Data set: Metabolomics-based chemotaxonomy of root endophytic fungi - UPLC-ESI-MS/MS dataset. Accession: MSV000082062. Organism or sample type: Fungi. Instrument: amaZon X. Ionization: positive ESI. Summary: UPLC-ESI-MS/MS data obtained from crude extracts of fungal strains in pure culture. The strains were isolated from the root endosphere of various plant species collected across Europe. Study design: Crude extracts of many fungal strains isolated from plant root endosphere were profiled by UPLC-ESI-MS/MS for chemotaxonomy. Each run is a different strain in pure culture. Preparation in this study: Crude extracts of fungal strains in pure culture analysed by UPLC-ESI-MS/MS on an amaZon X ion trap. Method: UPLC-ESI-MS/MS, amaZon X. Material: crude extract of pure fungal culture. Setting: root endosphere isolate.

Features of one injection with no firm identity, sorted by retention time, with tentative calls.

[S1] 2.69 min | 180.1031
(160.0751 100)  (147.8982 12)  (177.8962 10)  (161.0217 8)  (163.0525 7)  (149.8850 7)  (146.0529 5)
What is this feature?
Tentative composition C10H14NO2+.

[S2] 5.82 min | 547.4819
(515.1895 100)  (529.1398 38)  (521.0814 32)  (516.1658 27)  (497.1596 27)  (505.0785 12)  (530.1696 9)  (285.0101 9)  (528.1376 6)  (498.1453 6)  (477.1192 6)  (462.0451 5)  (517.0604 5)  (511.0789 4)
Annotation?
Tentative composition C32H68O4P+. Much of the strong signal is not assigned to this ion.
